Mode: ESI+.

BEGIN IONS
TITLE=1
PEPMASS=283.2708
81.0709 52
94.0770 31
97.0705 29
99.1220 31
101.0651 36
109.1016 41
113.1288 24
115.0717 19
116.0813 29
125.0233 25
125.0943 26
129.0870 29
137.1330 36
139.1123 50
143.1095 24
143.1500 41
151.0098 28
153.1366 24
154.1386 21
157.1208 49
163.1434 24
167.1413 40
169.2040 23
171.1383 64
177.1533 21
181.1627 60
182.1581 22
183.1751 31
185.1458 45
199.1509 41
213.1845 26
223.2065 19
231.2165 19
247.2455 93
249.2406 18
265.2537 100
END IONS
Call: By mass alone: 81.0709 C6H9+. No formula scored well. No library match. RT 450 s.

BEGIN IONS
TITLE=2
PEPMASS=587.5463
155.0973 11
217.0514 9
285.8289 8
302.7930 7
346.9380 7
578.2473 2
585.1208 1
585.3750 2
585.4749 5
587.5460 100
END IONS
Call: Tentative composition C36H72N2NaO2+. Another ion of the same compound would help confirm this. RT 451 s.

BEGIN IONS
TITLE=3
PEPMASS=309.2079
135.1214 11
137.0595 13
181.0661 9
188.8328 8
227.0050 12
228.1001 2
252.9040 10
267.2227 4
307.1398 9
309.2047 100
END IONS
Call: Tentative composition C18H29O4+. RT 385 s.

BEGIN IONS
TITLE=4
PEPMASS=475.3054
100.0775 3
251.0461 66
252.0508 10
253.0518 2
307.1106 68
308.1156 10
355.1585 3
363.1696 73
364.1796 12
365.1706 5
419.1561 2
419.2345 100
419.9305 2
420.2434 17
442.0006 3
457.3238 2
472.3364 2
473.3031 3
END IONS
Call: Likely formula C28H43O4P ([M+H]+, ion C28H44O4P+). (p = 0.88). RT 443 s.
Ranked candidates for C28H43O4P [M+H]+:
bis(2,4-ditert-butylphenyl) hydrogen phosphate, CC(C)(C)c1ccc(OP(=O)(O)Oc2ccc(C(C)(C)C)cc2C(C)(C)C)c(C(C)(C)C)c1: 0.30
bis(2,6-ditert-butylphenyl) hydrogen phosphate, CC(C)(C)c1cccc(C(C)(C)C)c1OP(=O)(O)Oc1c(C(C)(C)C)cccc1C(C)(C)C: 0.07
CC(C)(C)CC(C)(C)c1ccc(OP(=O)(O)Oc2ccc(C(C)(C)CC(C)(C)C)cc2)cc1: 0.04
bis(3,5-ditert-butylphenyl) hydrogen phosphate, CC(C)(C)c1cc(OP(=O)(O)Oc2cc(C(C)(C)C)cc(C(C)(C)C)c2)cc(C(C)(C)C)c1: 0.03
something else: 0.56
Peak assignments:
419.2345 C24H36O4P+
363.1696 C20H28O4P+
307.1106 C16H20O4P+
251.0461 C12H12O4P+

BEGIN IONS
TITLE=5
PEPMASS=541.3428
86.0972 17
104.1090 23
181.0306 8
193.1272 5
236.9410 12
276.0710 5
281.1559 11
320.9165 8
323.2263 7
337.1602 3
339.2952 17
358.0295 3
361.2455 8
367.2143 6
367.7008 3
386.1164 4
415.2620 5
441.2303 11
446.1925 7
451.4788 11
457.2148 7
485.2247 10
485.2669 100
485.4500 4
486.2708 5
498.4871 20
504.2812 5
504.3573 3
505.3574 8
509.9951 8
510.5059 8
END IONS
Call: By mass alone: 104.1090 C5H14NO+, 86.0972 C5H12N+. Possible markers: 104.1090 (choline), 86.0972 (leucine or isoleucine immonium). No formula scored well. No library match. RT 370 s.

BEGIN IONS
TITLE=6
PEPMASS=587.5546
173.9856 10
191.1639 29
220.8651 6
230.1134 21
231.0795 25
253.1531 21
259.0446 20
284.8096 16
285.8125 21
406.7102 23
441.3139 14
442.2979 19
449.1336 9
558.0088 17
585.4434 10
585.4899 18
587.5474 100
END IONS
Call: The ion is C36H72N2NaO2+. Another ion of the same compound would help confirm this. Much of the strong signal is not assigned to this ion. RT 502 s.

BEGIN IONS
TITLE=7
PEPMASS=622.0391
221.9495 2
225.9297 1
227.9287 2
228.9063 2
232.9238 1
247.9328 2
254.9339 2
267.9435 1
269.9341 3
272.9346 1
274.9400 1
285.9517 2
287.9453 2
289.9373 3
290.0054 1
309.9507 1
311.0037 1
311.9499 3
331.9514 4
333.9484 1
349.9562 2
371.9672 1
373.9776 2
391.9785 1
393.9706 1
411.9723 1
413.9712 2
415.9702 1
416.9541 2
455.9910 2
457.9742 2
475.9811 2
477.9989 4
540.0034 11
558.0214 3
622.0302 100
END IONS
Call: Mass differences fit CH2O2 + H2O to 558.0214, C6H10O4 to 475.9811. No formula scored well. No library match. RT 497 s.

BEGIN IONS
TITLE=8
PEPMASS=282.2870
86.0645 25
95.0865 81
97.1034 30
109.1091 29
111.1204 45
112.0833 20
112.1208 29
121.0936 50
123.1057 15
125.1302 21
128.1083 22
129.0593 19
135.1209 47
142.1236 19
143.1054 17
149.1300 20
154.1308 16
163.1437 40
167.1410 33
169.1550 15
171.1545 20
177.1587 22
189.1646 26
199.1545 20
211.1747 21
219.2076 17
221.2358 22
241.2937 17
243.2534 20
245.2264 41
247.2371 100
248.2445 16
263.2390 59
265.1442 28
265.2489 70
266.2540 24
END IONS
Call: No formula scored well. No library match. RT 426 s.

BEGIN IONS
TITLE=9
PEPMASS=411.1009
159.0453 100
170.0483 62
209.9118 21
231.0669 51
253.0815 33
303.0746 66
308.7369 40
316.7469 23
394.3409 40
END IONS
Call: Ranked ion formulas (unconfirmed): C16H19N4O7S+ (score 0.12, explains 64%). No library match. RT 366 s.

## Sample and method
Organism: Homo sapiens
Instrument: maXis
Preparation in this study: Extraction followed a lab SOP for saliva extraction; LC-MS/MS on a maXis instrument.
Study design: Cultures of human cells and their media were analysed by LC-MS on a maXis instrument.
Material: cell culture
Method: maXis
Project: Human cell cultures
